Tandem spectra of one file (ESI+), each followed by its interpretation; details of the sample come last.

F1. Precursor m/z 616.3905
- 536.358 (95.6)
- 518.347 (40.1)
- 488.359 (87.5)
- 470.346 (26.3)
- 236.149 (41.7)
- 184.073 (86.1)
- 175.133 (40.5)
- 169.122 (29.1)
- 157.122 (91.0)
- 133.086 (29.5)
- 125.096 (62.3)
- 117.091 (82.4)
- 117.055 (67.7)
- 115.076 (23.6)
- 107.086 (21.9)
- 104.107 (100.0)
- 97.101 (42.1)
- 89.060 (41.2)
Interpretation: Low-mass fragments fit 169.122 C10H17O2+, 157.122 C9H17O2+, 133.086 C6H13O3+, 125.096 C8H13O+, 117.091 C6H13O2+, 117.055 C5H9O3+, 115.076 C6H11O2+, 107.086 C8H11+, 104.107 C5H14NO+, 97.101 C7H13+, 89.060 C4H9O2+. Retention 544 s.

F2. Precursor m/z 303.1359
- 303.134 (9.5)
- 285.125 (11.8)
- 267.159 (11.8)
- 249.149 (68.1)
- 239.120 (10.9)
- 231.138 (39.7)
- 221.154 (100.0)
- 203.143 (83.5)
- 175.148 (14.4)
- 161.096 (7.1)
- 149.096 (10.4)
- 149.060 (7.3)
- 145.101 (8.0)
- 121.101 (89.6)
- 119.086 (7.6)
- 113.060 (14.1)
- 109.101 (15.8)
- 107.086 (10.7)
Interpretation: Formula candidates: C14H24O5P+ 0.24. Neutral losses: H2O to 285.125, HCl to 267.159, CH2O2 + H2O to 239.120. Low-mass fragments fit 149.096 C10H13O+, 145.101 C11H13+, 121.101 C9H13+, 119.086 C9H11+, 113.060 C6H9O2+, 109.101 C8H13+, 107.086 C8H11+. Retention 540 s.

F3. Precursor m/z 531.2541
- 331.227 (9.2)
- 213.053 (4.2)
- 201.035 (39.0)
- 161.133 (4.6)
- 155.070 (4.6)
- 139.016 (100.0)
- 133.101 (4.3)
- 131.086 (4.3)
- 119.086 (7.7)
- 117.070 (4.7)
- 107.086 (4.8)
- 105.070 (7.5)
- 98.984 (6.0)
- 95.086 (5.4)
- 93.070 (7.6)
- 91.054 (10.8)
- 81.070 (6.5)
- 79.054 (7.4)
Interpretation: Formula candidates: C26H44O7PS+ 0.10. Low-mass fragments fit 119.086 C9H11+, 105.070 C8H9+, 95.086 C7H11+, 93.070 C7H9+, 91.054 C7H7+, 81.070 C6H9+, 79.054 C6H7+. Retention 543 s.

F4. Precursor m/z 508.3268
- 508.327 (55.7) C28H46NO7+ precursor
- 132.102 (19.7) C6H14NO2+
- 104.107 (100.0) C5H14NO+
- 86.097 (3.8)
Interpretation: [M+H]+ of C28H45NO7; probably CCC=CCC=CCC=CCC=CCC=CCC(=O)OCC(O)COC(OCC[N+](C)(C)C)C(=O)[O-] or a near isomer. Retention 554 s.
Structure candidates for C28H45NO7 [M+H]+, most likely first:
- CCC=CCC=CCC=CCC=CCC=CCC(=O)OCC(O)COC(OCC[N+](C)(C)C)C(=O)[O-]: 0.71
- something else: 0.29

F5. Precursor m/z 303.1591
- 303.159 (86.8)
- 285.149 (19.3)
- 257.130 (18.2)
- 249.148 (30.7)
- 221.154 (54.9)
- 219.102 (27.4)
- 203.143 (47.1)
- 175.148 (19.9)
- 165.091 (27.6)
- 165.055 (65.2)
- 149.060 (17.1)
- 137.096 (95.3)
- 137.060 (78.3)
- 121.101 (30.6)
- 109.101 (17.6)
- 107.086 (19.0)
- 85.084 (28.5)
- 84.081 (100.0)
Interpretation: Neutral losses: H2O to 285.149. Low-mass fragments fit 165.091 C10H13O2+, 137.096 C9H13O+, 137.060 C8H9O2+, 121.101 C9H13+, 109.101 C8H13+, 107.086 C8H11+, 84.081 C5H10N+. Retention 546 s.

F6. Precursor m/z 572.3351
- 572.335 (5.4) C29H51NO8P+ precursor
- 540.310 (15.4) C28H47NO7P+ loss of CH4O
- 522.299 (4.4) C28H45NO6P+ loss of CH6O2
- 184.074 (100.0) C5H15NO4P+
- 171.066 (10.7) C8H11O4+
- 145.101 (4.0)
- 133.101 (3.9)
- 133.086 (6.5)
- 131.086 (3.7)
- 125.000 (6.7) C2H6O4P+
- 119.086 (3.6)
- 104.107 (61.3) C5H14NO+
- 95.086 (3.8)
- 93.070 (3.5)
- 91.054 (3.9)
- 89.060 (9.3)
- 86.097 (17.6) C5H12N+
- 81.070 (3.3)
Interpretation: Tentative composition C29H51NO8P+. Retention 553 s.

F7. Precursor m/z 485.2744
- 231.175 (43.7) C16H23O+
- 213.164 (82.1) C16H21+
- 171.117 (50.0) C13H15+
- 157.101 (27.8) C12H13+
- 147.117 (77.0) C11H15+
- 145.101 (47.4) C11H13+
- 135.117 (31.6) C10H15+
- 133.101 (100.0) C10H13+
- 131.086 (54.7) C10H11+
- 121.101 (55.7) C9H13+
- 119.086 (49.1) C9H11+
- 107.086 (26.4) C8H11+
- 105.070 (53.5) C8H9+
- 95.086 (23.0) C7H11+
- 93.070 (34.4) C7H9+
- 91.054 (67.0) C7H7+
- 81.070 (33.9) C6H9+
- 79.054 (25.8) C6H7+
Interpretation: A weak lead: MGMG 16:4, C25H40O9, [M+H]+. Retention 549 s.

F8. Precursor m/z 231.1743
- 231.175 (100.0) C16H23O+ precursor
- 213.163 (35.1) C16H21+ loss of H2O
- 213.128 (52.7)
- 189.127 (12.4) C13H17O+ loss of C3H6
- 187.149 (10.3) C14H19+ loss of C2H4O
- 185.133 (22.7) C14H17+ loss of C2H6O
- 175.076 (33.4)
- 171.117 (41.2) C13H15+ loss of C3H8O
- 157.101 (23.9) C12H13+ loss of C4H10O
- 147.117 (19.3) C11H15+ loss of C5H8O
- 147.081 (20.6) C10H11O+ loss of C6H12
- 145.101 (15.8) C11H13+ loss of C5H10O
- 143.086 (12.5) C11H11+ loss of C5H12O
- 133.101 (16.4) C10H13+ loss of C6H10O
- 131.086 (13.6) C10H11+ loss of C6H12O
- 129.070 (10.4) C10H9+ loss of C6H14O
- 119.085 (14.2) C9H11+ loss of C7H12O
- 105.070 (14.0) C8H9+ loss of C8H14O
Interpretation: Composition C16H23O+; not identified further. Retention 554 s.

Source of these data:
Source given for the study: Ocean Environmental Samples
MS platform: Q Exactive
Method: Q Exactive
Study: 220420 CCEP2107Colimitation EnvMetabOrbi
